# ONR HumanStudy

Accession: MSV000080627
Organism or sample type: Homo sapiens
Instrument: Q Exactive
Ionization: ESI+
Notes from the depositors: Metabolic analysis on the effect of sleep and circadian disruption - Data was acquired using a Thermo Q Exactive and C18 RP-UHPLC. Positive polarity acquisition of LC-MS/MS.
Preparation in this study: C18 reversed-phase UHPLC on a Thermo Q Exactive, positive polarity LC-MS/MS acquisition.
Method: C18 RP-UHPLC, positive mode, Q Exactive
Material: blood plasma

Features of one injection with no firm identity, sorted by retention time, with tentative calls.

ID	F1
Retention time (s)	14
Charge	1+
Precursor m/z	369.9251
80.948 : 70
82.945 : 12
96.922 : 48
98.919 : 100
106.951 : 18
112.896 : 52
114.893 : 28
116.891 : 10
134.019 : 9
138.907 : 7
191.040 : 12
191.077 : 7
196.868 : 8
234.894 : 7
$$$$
Reads as inorganic or metal-containing ion.

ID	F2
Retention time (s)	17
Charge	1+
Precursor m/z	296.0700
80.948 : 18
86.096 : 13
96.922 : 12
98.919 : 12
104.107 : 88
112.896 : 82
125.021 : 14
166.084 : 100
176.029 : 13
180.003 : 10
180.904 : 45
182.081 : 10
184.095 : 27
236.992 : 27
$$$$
Fragments with one fitting formula: 86.096 C5H12N+.

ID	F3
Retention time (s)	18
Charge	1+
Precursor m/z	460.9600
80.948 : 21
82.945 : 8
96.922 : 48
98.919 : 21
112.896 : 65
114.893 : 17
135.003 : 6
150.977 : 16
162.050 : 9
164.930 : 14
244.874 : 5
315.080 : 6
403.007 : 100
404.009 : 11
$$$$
Reads as inorganic or metal-containing ion.

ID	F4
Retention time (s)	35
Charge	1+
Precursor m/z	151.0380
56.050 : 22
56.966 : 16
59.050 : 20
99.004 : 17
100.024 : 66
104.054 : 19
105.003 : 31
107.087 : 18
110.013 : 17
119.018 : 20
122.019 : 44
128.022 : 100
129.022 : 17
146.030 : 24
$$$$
Likely magnesium adduct ion: MgC8H8Na+.

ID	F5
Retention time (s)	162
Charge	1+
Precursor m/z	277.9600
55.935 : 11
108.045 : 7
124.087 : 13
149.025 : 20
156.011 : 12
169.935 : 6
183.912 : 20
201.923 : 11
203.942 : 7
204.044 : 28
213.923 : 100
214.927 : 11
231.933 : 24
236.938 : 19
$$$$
Reads as inorganic or metal-containing ion.

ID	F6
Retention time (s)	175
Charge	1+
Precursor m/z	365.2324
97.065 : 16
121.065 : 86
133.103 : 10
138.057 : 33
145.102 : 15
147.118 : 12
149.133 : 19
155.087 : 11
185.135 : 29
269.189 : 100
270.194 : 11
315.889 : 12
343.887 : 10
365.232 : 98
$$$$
Tentatively 20alpha-Dihydrocortisol, CC12CCC(=O)C=C1CCC1C2C(O)CC2(C)C1CCC2(O)C(O)CO or a related isomer (C21H32O5, [M+H]+). Class: Steroids and steroid derivatives.
Peak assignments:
- 365.232 = C21H33O5+ precursor
- 269.189 = C19H25O+ (C2H8O4 lost)
- 149.133 = C11H17+
- 147.118 = C11H15+
- 121.065 = C8H9O+
- 97.065 = C6H9O+
Chance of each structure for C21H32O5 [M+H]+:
- 20alpha-Dihydrocortisol, CC12CCC(=O)C=C1CCC1C2C(O)CC2(C)C1CCC2(O)C(O)CO: 42%
- CC12C=CC(=O)CC1CCC1C2C(O)CC2(C)C1CCC2(O)C(O)CO: 6%
- none of these: 52%

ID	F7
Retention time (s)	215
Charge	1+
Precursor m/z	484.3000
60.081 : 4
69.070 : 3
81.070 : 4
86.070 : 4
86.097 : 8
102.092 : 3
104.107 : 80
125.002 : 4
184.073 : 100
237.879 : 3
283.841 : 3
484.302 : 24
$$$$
Tentative composition C22H47NO8P+. Class: Glycerophospholipids.
Peak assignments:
- 484.302 = C22H47NO8P+ precursor
- 184.073 = C5H15NO4P+
- 104.107 = C5H14NO+
- 86.097 = C5H12N+
- 81.070 = C6H9+

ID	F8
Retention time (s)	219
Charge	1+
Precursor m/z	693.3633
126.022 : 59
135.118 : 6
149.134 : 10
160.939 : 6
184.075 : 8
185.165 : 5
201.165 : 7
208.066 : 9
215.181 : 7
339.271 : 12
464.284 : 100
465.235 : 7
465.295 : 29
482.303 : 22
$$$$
Ion C32H57N2O12S+, likely [M+NH4]+ of C32H53NO12S; structure open. Class: Steroids and steroid derivatives.
Peak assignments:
- 465.235 = C21H37O11+
- 339.271 = C21H39OS+
- 185.165 = C10H21N2O+
- 184.075 = C12H10NO+
- 126.022 = C2H8NO3S+
Chance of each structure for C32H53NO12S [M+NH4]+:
- CC(CCC(=O)NCCS(=O)(=O)O)C1CCC2C3C(O)CC4CC(OC5OC(C(=O)O)C(O)C(O)C5O)CCC4(C)C3CCC12C (in silico): 14%
- CC(CCC(=O)NCCS(=O)(=O)O)C1CCC2C3CC(O)C4CC(OC5OC(C(=O)O)C(O)C(O)C5O)CCC4(C)C3CCC12C: 5%
- CC(CCC(=O)NCCS(=O)(=O)O)C1CCC2C3CCC4CC(OC5OC(C(=O)O)C(O)C(O)C5O)CCC4(C)C3CC(O)C12C: 4%
- none of these: 77%

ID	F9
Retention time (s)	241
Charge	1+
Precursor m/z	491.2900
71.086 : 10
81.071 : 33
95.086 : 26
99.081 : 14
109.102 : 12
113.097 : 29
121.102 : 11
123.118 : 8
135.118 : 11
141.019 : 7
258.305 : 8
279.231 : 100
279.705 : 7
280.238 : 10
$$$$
Fragments with one fitting formula: 123.118 C9H15+, 121.102 C9H13+, 113.097 C7H13O+, 99.081 C6H11O+, 95.086 C7H11+, 81.071 C6H9+, 71.086 C5H11+.

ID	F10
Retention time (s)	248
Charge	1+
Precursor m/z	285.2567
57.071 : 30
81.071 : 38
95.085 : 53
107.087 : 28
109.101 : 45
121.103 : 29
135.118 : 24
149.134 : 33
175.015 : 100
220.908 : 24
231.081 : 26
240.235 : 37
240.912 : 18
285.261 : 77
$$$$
Losses from the precursor: CH3NO to 240.235. Fragments with one fitting formula: 109.101 C8H13+, 95.085 C7H11+, 81.071 C6H9+, 57.071 C4H9+.

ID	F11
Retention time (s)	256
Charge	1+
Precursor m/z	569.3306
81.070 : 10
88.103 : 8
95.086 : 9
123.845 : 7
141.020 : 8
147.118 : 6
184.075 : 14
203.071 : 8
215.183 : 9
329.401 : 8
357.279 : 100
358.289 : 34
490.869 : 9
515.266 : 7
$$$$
Tentative composition C30H49O10+. This ion alone may not settle the call.
Peak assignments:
- 357.279 = C24H37O2+
- 203.071 = C12H11O3+
- 95.086 = C7H11+
- 81.070 = C6H9+

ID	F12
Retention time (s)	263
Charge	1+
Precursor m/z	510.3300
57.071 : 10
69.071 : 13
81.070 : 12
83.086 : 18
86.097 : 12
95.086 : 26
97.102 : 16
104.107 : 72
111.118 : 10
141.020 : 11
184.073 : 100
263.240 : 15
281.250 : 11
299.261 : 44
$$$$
Fragments with one fitting formula: 104.107 C5H14NO+, 97.102 C7H13+, 95.086 C7H11+, 86.097 C5H12N+, 83.086 C6H11+, 81.070 C6H9+, 69.071 C5H9+, 57.071 C4H9+. Often a marker: 104.107 (choline); isomers are possible.

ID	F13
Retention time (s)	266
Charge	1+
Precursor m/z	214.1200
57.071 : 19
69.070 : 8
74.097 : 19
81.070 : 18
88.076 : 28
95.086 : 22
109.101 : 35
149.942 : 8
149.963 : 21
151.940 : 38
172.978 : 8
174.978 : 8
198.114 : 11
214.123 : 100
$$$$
Fragments with one fitting formula: 109.101 C8H13+, 95.086 C7H11+, 88.076 C4H10NO+, 81.070 C6H9+, 74.097 C4H12N+, 69.070 C5H9+, 57.071 C4H9+.

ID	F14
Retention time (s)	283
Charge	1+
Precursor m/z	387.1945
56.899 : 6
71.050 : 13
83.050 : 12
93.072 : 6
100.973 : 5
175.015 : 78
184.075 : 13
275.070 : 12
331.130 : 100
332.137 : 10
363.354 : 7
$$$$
Tentative composition C19H32O6P+.
Peak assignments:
- 331.130 = C15H24O6P+ (C4H8 lost)
- 175.015 = C6H8O4P+
- 83.050 = C5H7O+
- 71.050 = C4H7O+
Chance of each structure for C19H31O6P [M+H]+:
- CC(C)(C)c1ccc(OP2(=O)OCC(CO)(CO)CO2)c(C(C)(C)C)c1 (in silico): 18%
- none of these: 82%

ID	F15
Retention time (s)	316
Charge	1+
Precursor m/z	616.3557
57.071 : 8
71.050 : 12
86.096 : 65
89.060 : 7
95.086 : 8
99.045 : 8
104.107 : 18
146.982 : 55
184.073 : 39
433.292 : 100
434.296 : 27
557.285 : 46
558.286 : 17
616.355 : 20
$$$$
A weak lead: PC 21:1;O, C29H56NO9P, [M+Na]+.
Peak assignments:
- 616.355 = C29H56NNaO9P+ precursor
- 557.285 = C26H47NaO9P+ (C3H9N lost)
- 433.292 = C24H42NaO5+ (C5H14NO4P lost)
- 146.982 = C2H5NaO4P+
- 104.107 = C5H14NO+
- 99.045 = C5H7O2+
- 95.086 = C7H11+
- 89.060 = C4H9O2+
- 86.096 = C5H12N+
- 71.050 = C4H7O+
- 57.071 = C4H9+

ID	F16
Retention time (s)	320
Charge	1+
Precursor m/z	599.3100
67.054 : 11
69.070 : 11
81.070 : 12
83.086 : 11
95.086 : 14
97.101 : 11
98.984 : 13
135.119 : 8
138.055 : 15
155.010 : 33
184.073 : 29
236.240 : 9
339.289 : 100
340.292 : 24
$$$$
Fragments with one fitting formula: 138.055 C7H8NO2+, 97.101 C7H13+, 95.086 C7H11+, 83.086 C6H11+, 81.070 C6H9+, 69.070 C5H9+, 67.054 C5H7+.

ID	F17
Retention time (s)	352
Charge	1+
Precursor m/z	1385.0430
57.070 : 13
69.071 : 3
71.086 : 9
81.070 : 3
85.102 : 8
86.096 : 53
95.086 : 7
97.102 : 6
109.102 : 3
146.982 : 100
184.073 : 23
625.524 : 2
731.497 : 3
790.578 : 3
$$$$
Fragments with one fitting formula: 95.086 C7H11+, 86.096 C5H12N+, 85.102 C6H13+, 71.086 C5H11+, 57.070 C4H9+.

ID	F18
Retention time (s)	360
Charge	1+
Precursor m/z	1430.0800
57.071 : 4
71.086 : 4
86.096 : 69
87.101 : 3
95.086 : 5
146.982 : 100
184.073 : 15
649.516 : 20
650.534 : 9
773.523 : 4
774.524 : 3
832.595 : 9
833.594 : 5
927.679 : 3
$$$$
Fragments with one fitting formula: 95.086 C7H11+, 86.096 C5H12N+.

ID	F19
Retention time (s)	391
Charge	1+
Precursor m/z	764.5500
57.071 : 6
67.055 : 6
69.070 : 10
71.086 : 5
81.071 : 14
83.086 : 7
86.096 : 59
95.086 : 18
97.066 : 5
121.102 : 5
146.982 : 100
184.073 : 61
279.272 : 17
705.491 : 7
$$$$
A weak lead: PC O-34:3, C42H80NO7P, [M+Na]+.
Peak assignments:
- 146.982 = C2H5NaO4P+
- 121.102 = C9H13+
- 97.066 = C6H9O+
- 95.086 = C7H11+
- 86.096 = C5H12N+
- 83.086 = C6H11+
- 81.071 = C6H9+
- 71.086 = C5H11+
- 69.070 = C5H9+
- 67.055 = C5H7+
- 57.071 = C4H9+

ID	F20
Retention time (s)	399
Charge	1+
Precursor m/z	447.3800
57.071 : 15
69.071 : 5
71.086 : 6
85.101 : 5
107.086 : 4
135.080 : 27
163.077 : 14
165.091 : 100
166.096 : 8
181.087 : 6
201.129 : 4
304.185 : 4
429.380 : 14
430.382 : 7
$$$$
Ion C29H51O3+, likely [M+H]+ of C29H50O3; structure open. Class: Prenol lipids.
Peak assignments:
- 165.091 = C10H13O2+
- 135.080 = C9H11O+
- 85.101 = C6H13+
- 71.086 = C5H11+
- 69.071 = C5H9+
- 57.071 = C4H9+
Chance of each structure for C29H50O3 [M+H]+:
- Tocopherylquinone, CC1=C(C)C(=O)C(CCC(C)(O)CCCC(C)CCCC(C)CCCC(C)C)=C(C)C1=O: 50%
- CC1=C(C)C(=O)C2(CCC(C)CCCC(C)CCCC(C)CCCC(C)C)OC2(C)C1=O: 6%
- CC1=C(C)C2=C(CCC(C)(CCCC(C)CCCC(C)CCCC(C)C)O2)C(C)(O)C1=O: 6%
- Cc1c(O)c(C)c2c(c1CO)OC(C)(CCCC(C)CCCC(C)CCCC(C)C)CC2: 5%
- CC1=C(C)C(C)(O)C(=O)C2=C1OC(C)(CCCC(C)CCCC(C)CCCC(C)C)CC2: 4%
- none of these: 29%

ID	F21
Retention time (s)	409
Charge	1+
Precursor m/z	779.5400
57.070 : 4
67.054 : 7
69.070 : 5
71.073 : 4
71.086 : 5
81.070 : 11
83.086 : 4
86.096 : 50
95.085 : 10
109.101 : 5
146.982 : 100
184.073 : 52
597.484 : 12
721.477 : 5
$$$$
Fragments with one fitting formula: 95.085 C7H11+, 86.096 C5H12N+, 81.070 C6H9+, 71.086 C5H11+, 67.054 C5H7+.

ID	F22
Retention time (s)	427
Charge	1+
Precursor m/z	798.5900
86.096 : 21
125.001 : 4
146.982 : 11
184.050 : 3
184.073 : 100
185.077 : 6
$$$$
Tentative composition C45H83NO8P+.

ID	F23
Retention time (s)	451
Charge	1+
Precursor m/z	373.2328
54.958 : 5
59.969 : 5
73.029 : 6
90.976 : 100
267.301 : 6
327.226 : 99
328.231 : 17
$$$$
Losses from the precursor: CH2O2 to 327.226. Fragments with one fitting formula: 73.029 C3H5O2+.

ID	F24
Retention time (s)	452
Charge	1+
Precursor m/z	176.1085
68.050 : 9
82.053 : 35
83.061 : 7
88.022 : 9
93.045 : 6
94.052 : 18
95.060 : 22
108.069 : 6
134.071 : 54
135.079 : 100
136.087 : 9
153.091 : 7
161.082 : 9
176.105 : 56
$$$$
Fragments with one fitting formula: 68.050 C4H6N+.
